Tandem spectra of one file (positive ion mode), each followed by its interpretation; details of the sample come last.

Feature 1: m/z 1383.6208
55.0547 10 C4H7+
56.0498 17 C3H6N+
70.0651 100 C4H8N+
72.0810 19 C4H10N+
83.0605 11 C4H7N2+
84.0443 25 C4H6NO+
84.0807 74 C5H10N+
86.0963 53 C5H12N+
91.0543 13 C7H7+
103.0547 8 C8H7+
110.0712 42 C5H8N3+
120.0805 45
129.1021 30
136.0763 17 C8H10NO+
Call: Tentative composition C70H87N12O18+. Eluted at 5.2 min.

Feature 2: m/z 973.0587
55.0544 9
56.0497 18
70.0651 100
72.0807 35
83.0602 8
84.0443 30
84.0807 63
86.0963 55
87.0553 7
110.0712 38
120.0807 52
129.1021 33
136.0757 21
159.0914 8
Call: By mass alone: 159.0914 C10H11N2+, 136.0757 C8H10NO+, 110.0712 C5H8N3+, 87.0553 C3H7N2O+, 86.0963 C5H12N+, 84.0807 C5H10N+, 84.0443 C4H6NO+, 83.0602 C4H7N2+, 72.0807 C4H10N+, 70.0651 C4H8N+, 56.0497 C3H6N+, 55.0544 C4H7+. Often a marker: 136.0757 (tyrosine immonium), 110.0712 (histidine immonium), 86.0963 (leucine or isoleucine immonium); isomers are possible. Eluted at 5.2 min.

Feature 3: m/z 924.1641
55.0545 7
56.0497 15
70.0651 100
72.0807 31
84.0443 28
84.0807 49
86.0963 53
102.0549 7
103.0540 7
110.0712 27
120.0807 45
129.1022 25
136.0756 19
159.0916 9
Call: By mass alone: 159.0916 C10H11N2+, 136.0756 C8H10NO+, 110.0712 C5H8N3+, 103.0540 C8H7+, 102.0549 C4H8NO2+, 86.0963 C5H12N+, 84.0807 C5H10N+, 84.0443 C4H6NO+, 72.0807 C4H10N+, 70.0651 C4H8N+, 56.0497 C3H6N+, 55.0545 C4H7+. Often a marker: 136.0756 (tyrosine immonium), 110.0712 (histidine immonium), 86.0963 (leucine or isoleucine immonium); isomers are possible. Eluted at 5.2 min.

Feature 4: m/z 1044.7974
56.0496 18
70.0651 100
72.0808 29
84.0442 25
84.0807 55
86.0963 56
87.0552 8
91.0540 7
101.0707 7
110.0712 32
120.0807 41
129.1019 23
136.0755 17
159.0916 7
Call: By mass alone: 159.0916 C10H11N2+, 136.0755 C8H10NO+, 110.0712 C5H8N3+, 101.0707 C4H9N2O+, 91.0540 C7H7+, 87.0552 C3H7N2O+, 86.0963 C5H12N+, 84.0807 C5H10N+, 84.0442 C4H6NO+, 72.0808 C4H10N+, 70.0651 C4H8N+, 56.0496 C3H6N+. Often a marker: 136.0755 (tyrosine immonium), 110.0712 (histidine immonium), 86.0963 (leucine or isoleucine immonium); isomers are possible. Eluted at 5.2 min.

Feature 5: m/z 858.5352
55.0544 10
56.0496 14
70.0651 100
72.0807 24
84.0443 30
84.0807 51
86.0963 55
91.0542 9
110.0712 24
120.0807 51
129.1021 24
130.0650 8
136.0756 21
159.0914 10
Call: By mass alone: 159.0914 C10H11N2+, 136.0756 C8H10NO+, 130.0650 C9H8N+, 110.0712 C5H8N3+, 91.0542 C7H7+, 86.0963 C5H12N+, 84.0807 C5H10N+, 84.0443 C4H6NO+, 72.0807 C4H10N+, 70.0651 C4H8N+, 56.0496 C3H6N+, 55.0544 C4H7+. Often a marker: 136.0756 (tyrosine immonium), 110.0712 (histidine immonium), 86.0963 (leucine or isoleucine immonium); isomers are possible. Eluted at 5.2 min.

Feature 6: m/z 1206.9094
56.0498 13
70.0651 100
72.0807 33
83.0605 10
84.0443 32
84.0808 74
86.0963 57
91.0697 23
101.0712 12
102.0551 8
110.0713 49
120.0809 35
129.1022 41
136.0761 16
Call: By mass alone: 136.0761 C8H10NO+, 110.0713 C5H8N3+, 102.0551 C4H8NO2+, 101.0712 C4H9N2O+, 86.0963 C5H12N+, 84.0808 C5H10N+, 84.0443 C4H6NO+, 83.0605 C4H7N2+, 72.0807 C4H10N+, 70.0651 C4H8N+, 56.0498 C3H6N+. Often a marker: 136.0761 (tyrosine immonium), 110.0713 (histidine immonium), 86.0963 (leucine or isoleucine immonium); isomers are possible. Eluted at 5.2 min.

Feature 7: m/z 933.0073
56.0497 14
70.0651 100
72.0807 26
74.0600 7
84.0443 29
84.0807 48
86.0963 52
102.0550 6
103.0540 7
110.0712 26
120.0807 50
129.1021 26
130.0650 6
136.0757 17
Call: By mass alone: 136.0757 C8H10NO+, 130.0650 C9H8N+, 110.0712 C5H8N3+, 103.0540 C8H7+, 102.0550 C4H8NO2+, 86.0963 C5H12N+, 84.0807 C5H10N+, 84.0443 C4H6NO+, 74.0600 C3H8NO+, 72.0807 C4H10N+, 70.0651 C4H8N+, 56.0497 C3H6N+. Often a marker: 136.0757 (tyrosine immonium), 110.0712 (histidine immonium), 86.0963 (leucine or isoleucine immonium); isomers are possible. Eluted at 5.2 min.

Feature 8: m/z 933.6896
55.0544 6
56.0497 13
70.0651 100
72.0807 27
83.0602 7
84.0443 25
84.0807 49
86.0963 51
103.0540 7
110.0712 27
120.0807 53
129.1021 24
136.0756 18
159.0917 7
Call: By mass alone: 159.0917 C10H11N2+, 136.0756 C8H10NO+, 110.0712 C5H8N3+, 103.0540 C8H7+, 86.0963 C5H12N+, 84.0807 C5H10N+, 84.0443 C4H6NO+, 83.0602 C4H7N2+, 72.0807 C4H10N+, 70.0651 C4H8N+, 56.0497 C3H6N+, 55.0544 C4H7+. Often a marker: 136.0756 (tyrosine immonium), 110.0712 (histidine immonium), 86.0963 (leucine or isoleucine immonium); isomers are possible. Eluted at 5.2 min.

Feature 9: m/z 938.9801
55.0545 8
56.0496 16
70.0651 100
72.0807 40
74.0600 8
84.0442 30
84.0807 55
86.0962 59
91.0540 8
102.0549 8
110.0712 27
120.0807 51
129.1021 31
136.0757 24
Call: By mass alone: 136.0757 C8H10NO+, 110.0712 C5H8N3+, 102.0549 C4H8NO2+, 91.0540 C7H7+, 86.0962 C5H12N+, 84.0807 C5H10N+, 84.0442 C4H6NO+, 74.0600 C3H8NO+, 72.0807 C4H10N+, 70.0651 C4H8N+, 56.0496 C3H6N+, 55.0545 C4H7+. Often a marker: 136.0757 (tyrosine immonium), 110.0712 (histidine immonium), 86.0962 (leucine or isoleucine immonium); isomers are possible. Eluted at 5.2 min.

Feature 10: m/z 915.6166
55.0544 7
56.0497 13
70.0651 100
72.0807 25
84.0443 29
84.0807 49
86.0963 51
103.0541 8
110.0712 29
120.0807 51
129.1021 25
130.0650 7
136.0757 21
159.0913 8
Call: By mass alone: 159.0913 C10H11N2+, 136.0757 C8H10NO+, 130.0650 C9H8N+, 110.0712 C5H8N3+, 103.0541 C8H7+, 86.0963 C5H12N+, 84.0807 C5H10N+, 84.0443 C4H6NO+, 72.0807 C4H10N+, 70.0651 C4H8N+, 56.0497 C3H6N+, 55.0544 C4H7+. Often a marker: 136.0757 (tyrosine immonium), 110.0712 (histidine immonium), 86.0963 (leucine or isoleucine immonium); isomers are possible. Eluted at 5.3 min.

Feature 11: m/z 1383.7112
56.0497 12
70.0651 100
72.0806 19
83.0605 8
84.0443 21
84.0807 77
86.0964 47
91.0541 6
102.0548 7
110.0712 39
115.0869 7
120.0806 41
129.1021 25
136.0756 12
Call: By mass alone: 136.0756 C8H10NO+, 115.0869 C5H11N2O+, 110.0712 C5H8N3+, 102.0548 C4H8NO2+, 91.0541 C7H7+, 86.0964 C5H12N+, 84.0807 C5H10N+, 84.0443 C4H6NO+, 83.0605 C4H7N2+, 72.0806 C4H10N+, 70.0651 C4H8N+, 56.0497 C3H6N+. Often a marker: 110.0712 (histidine immonium), 86.0964 (leucine or isoleucine immonium), 84.0807 (lysine or pipecolate immonium); isomers are possible. Eluted at 5.3 min.

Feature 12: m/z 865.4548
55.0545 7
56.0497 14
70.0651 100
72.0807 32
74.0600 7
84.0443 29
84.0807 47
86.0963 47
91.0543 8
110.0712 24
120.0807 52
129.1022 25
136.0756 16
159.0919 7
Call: By mass alone: 159.0919 C10H11N2+, 136.0756 C8H10NO+, 110.0712 C5H8N3+, 91.0543 C7H7+, 86.0963 C5H12N+, 84.0807 C5H10N+, 84.0443 C4H6NO+, 74.0600 C3H8NO+, 72.0807 C4H10N+, 70.0651 C4H8N+, 56.0497 C3H6N+, 55.0545 C4H7+. Often a marker: 136.0756 (tyrosine immonium), 110.0712 (histidine immonium), 86.0963 (leucine or isoleucine immonium); isomers are possible. Eluted at 5.3 min.

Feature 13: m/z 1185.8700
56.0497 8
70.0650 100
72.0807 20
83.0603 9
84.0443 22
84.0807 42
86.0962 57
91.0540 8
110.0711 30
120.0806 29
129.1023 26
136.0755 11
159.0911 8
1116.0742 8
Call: By mass alone: 159.0911 C10H11N2+, 136.0755 C8H10NO+, 110.0711 C5H8N3+, 91.0540 C7H7+, 86.0962 C5H12N+, 84.0807 C5H10N+, 84.0443 C4H6NO+, 83.0603 C4H7N2+, 72.0807 C4H10N+, 70.0650 C4H8N+, 56.0497 C3H6N+. Often a marker: 110.0711 (histidine immonium), 86.0962 (leucine or isoleucine immonium), 84.0807 (lysine or pipecolate immonium); isomers are possible. Eluted at 5.3 min.

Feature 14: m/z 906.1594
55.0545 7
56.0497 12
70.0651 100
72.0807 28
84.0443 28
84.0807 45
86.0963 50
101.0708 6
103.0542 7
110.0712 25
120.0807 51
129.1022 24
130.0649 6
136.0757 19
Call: By mass alone: 136.0757 C8H10NO+, 130.0649 C9H8N+, 110.0712 C5H8N3+, 103.0542 C8H7+, 101.0708 C4H9N2O+, 86.0963 C5H12N+, 84.0807 C5H10N+, 84.0443 C4H6NO+, 72.0807 C4H10N+, 70.0651 C4H8N+, 56.0497 C3H6N+, 55.0545 C4H7+. Often a marker: 136.0757 (tyrosine immonium), 110.0712 (histidine immonium), 86.0963 (leucine or isoleucine immonium); isomers are possible. Eluted at 5.3 min.

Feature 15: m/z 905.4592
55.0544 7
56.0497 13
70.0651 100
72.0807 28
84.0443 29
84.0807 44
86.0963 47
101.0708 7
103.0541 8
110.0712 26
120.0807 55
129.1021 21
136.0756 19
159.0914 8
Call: By mass alone: 159.0914 C10H11N2+, 136.0756 C8H10NO+, 110.0712 C5H8N3+, 103.0541 C8H7+, 101.0708 C4H9N2O+, 86.0963 C5H12N+, 84.0807 C5H10N+, 84.0443 C4H6NO+, 72.0807 C4H10N+, 70.0651 C4H8N+, 56.0497 C3H6N+, 55.0544 C4H7+. Often a marker: 136.0756 (tyrosine immonium), 110.0712 (histidine immonium), 86.0963 (leucine or isoleucine immonium); isomers are possible. Eluted at 5.3 min.

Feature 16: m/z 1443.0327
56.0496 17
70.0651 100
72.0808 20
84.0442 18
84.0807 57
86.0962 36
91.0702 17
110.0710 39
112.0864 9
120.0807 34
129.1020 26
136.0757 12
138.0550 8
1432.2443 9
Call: By mass alone: 138.0550 C7H8NO2+, 136.0757 C8H10NO+, 112.0864 C5H10N3+, 110.0710 C5H8N3+, 86.0962 C5H12N+, 84.0807 C5H10N+, 84.0442 C4H6NO+, 72.0808 C4H10N+, 70.0651 C4H8N+, 56.0496 C3H6N+. Often a marker: 110.0710 (histidine immonium), 86.0962 (leucine or isoleucine immonium), 84.0807 (lysine or pipecolate immonium); isomers are possible. Eluted at 5.3 min.

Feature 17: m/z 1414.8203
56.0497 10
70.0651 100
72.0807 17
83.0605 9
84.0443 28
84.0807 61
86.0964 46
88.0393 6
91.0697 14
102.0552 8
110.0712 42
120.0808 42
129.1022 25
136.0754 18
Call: By mass alone: 110.0712 C5H8N3+, 102.0552 C4H8NO2+, 88.0393 C3H6NO2+, 86.0964 C5H12N+, 84.0807 C5H10N+, 84.0443 C4H6NO+, 83.0605 C4H7N2+, 72.0807 C4H10N+, 70.0651 C4H8N+, 56.0497 C3H6N+. Often a marker: 110.0712 (histidine immonium), 86.0964 (leucine or isoleucine immonium), 84.0807 (lysine or pipecolate immonium); isomers are possible. Eluted at 5.3 min.

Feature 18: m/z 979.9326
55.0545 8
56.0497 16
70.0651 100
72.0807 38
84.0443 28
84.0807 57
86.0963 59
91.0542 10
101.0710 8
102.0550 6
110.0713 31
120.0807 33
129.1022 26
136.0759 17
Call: By mass alone: 136.0759 C8H10NO+, 110.0713 C5H8N3+, 102.0550 C4H8NO2+, 101.0710 C4H9N2O+, 91.0542 C7H7+, 86.0963 C5H12N+, 84.0807 C5H10N+, 84.0443 C4H6NO+, 72.0807 C4H10N+, 70.0651 C4H8N+, 56.0497 C3H6N+, 55.0545 C4H7+. Often a marker: 136.0759 (tyrosine immonium), 110.0713 (histidine immonium), 86.0963 (leucine or isoleucine immonium); isomers are possible. Eluted at 5.3 min.

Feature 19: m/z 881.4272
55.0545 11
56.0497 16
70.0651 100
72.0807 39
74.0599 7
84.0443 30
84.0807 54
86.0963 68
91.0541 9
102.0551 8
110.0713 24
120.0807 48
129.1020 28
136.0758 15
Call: By mass alone: 136.0758 C8H10NO+, 110.0713 C5H8N3+, 102.0551 C4H8NO2+, 91.0541 C7H7+, 86.0963 C5H12N+, 84.0807 C5H10N+, 84.0443 C4H6NO+, 74.0599 C3H8NO+, 72.0807 C4H10N+, 70.0651 C4H8N+, 56.0497 C3H6N+, 55.0545 C4H7+. Often a marker: 136.0758 (tyrosine immonium), 110.0713 (histidine immonium), 86.0963 (leucine or isoleucine immonium); isomers are possible. Eluted at 5.3 min.

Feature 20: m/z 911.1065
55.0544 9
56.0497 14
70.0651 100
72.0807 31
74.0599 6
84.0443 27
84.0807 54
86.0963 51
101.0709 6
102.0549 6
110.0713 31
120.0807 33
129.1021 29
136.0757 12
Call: By mass alone: 136.0757 C8H10NO+, 110.0713 C5H8N3+, 102.0549 C4H8NO2+, 101.0709 C4H9N2O+, 86.0963 C5H12N+, 84.0807 C5H10N+, 84.0443 C4H6NO+, 74.0599 C3H8NO+, 72.0807 C4H10N+, 70.0651 C4H8N+, 56.0497 C3H6N+, 55.0544 C4H7+. Often a marker: 110.0713 (histidine immonium), 86.0963 (leucine or isoleucine immonium), 84.0807 (lysine or pipecolate immonium); isomers are possible. Eluted at 5.3 min.

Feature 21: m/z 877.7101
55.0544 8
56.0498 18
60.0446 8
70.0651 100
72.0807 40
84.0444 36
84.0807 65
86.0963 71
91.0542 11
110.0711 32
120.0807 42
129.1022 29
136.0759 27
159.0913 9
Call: By mass alone: 159.0913 C10H11N2+, 136.0759 C8H10NO+, 110.0711 C5H8N3+, 91.0542 C7H7+, 86.0963 C5H12N+, 84.0807 C5H10N+, 84.0444 C4H6NO+, 72.0807 C4H10N+, 70.0651 C4H8N+, 60.0446 C2H6NO+, 56.0498 C3H6N+, 55.0544 C4H7+. Often a marker: 136.0759 (tyrosine immonium), 110.0711 (histidine immonium), 86.0963 (leucine or isoleucine immonium); isomers are possible. Eluted at 5.3 min.

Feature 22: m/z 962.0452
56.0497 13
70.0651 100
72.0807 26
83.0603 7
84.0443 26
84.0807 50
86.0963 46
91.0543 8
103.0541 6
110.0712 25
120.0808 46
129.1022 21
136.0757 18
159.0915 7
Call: By mass alone: 159.0915 C10H11N2+, 136.0757 C8H10NO+, 110.0712 C5H8N3+, 103.0541 C8H7+, 91.0543 C7H7+, 86.0963 C5H12N+, 84.0807 C5H10N+, 84.0443 C4H6NO+, 83.0603 C4H7N2+, 72.0807 C4H10N+, 70.0651 C4H8N+, 56.0497 C3H6N+. Often a marker: 136.0757 (tyrosine immonium), 110.0712 (histidine immonium), 86.0963 (leucine or isoleucine immonium); isomers are possible. Eluted at 5.3 min.

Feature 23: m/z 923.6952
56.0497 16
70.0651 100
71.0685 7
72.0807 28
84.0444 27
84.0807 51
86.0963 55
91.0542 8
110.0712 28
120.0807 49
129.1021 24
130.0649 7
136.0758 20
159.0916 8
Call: By mass alone: 159.0916 C10H11N2+, 136.0758 C8H10NO+, 130.0649 C9H8N+, 110.0712 C5H8N3+, 91.0542 C7H7+, 86.0963 C5H12N+, 84.0807 C5H10N+, 84.0444 C4H6NO+, 72.0807 C4H10N+, 70.0651 C4H8N+, 56.0497 C3H6N+. Often a marker: 136.0758 (tyrosine immonium), 110.0712 (histidine immonium), 86.0963 (leucine or isoleucine immonium); isomers are possible. Eluted at 5.3 min.

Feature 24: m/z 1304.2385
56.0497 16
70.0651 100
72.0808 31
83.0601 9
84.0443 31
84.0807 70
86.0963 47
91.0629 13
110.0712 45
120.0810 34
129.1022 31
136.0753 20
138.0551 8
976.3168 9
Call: By mass alone: 138.0551 C7H8NO2+, 110.0712 C5H8N3+, 86.0963 C5H12N+, 84.0807 C5H10N+, 84.0443 C4H6NO+, 83.0601 C4H7N2+, 72.0808 C4H10N+, 70.0651 C4H8N+, 56.0497 C3H6N+. Often a marker: 110.0712 (histidine immonium), 86.0963 (leucine or isoleucine immonium), 84.0807 (lysine or pipecolate immonium); isomers are possible. Eluted at 5.3 min.

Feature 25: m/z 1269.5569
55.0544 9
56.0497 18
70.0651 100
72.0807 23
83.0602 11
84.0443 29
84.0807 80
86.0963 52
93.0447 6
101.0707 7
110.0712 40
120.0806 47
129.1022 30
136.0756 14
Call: By mass alone: 136.0756 C8H10NO+, 110.0712 C5H8N3+, 101.0707 C4H9N2O+, 93.0447 C5H5N2+, 86.0963 C5H12N+, 84.0807 C5H10N+, 84.0443 C4H6NO+, 83.0602 C4H7N2+, 72.0807 C4H10N+, 70.0651 C4H8N+, 56.0497 C3H6N+, 55.0544 C4H7+. Often a marker: 110.0712 (histidine immonium), 86.0963 (leucine or isoleucine immonium), 84.0807 (lysine or pipecolate immonium); isomers are possible. Eluted at 5.4 min.

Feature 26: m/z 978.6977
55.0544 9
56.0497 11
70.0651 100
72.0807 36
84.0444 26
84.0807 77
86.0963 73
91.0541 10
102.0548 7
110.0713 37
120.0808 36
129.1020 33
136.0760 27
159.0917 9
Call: By mass alone: 159.0917 C10H11N2+, 136.0760 C8H10NO+, 110.0713 C5H8N3+, 102.0548 C4H8NO2+, 91.0541 C7H7+, 86.0963 C5H12N+, 84.0807 C5H10N+, 84.0444 C4H6NO+, 72.0807 C4H10N+, 70.0651 C4H8N+, 56.0497 C3H6N+, 55.0544 C4H7+. Often a marker: 136.0760 (tyrosine immonium), 110.0713 (histidine immonium), 86.0963 (leucine or isoleucine immonium); isomers are possible. Eluted at 5.4 min.

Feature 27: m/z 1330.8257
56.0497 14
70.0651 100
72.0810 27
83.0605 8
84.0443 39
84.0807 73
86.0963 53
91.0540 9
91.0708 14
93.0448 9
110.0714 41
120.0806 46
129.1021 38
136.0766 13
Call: By mass alone: 93.0448 C5H5N2+, 91.0540 C7H7+, 86.0963 C5H12N+, 84.0807 C5H10N+, 84.0443 C4H6NO+, 83.0605 C4H7N2+, 72.0810 C4H10N+, 70.0651 C4H8N+, 56.0497 C3H6N+. Often a marker: 86.0963 (leucine or isoleucine immonium), 84.0807 (lysine or pipecolate immonium), 84.0443 (glutamate or glutamine fragment); isomers are possible. Eluted at 5.4 min.

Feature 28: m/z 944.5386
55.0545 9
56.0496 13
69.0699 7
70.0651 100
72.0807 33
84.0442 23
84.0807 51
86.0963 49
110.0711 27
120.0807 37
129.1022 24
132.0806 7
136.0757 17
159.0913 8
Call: By mass alone: 159.0913 C10H11N2+, 136.0757 C8H10NO+, 132.0806 C9H10N+, 110.0711 C5H8N3+, 86.0963 C5H12N+, 84.0807 C5H10N+, 84.0442 C4H6NO+, 72.0807 C4H10N+, 70.0651 C4H8N+, 69.0699 C5H9+, 56.0496 C3H6N+, 55.0545 C4H7+. Often a marker: 136.0757 (tyrosine immonium), 110.0711 (histidine immonium), 86.0963 (leucine or isoleucine immonium); isomers are possible. Eluted at 5.4 min.

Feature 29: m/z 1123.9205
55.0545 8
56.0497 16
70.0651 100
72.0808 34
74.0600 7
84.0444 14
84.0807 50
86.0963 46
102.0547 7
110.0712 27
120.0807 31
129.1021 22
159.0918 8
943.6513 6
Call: By mass alone: 159.0918 C10H11N2+, 110.0712 C5H8N3+, 102.0547 C4H8NO2+, 86.0963 C5H12N+, 84.0807 C5H10N+, 84.0444 C4H6NO+, 74.0600 C3H8NO+, 72.0808 C4H10N+, 70.0651 C4H8N+, 56.0497 C3H6N+, 55.0545 C4H7+. Often a marker: 110.0712 (histidine immonium), 86.0963 (leucine or isoleucine immonium), 84.0807 (lysine or pipecolate immonium); isomers are possible. Eluted at 5.4 min.

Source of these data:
Source: Mus musculus
Instrument: Q Exactive
Material: liver
Extract: 70% methanol
Title: BAAT knockout mouse metabolome
Accession: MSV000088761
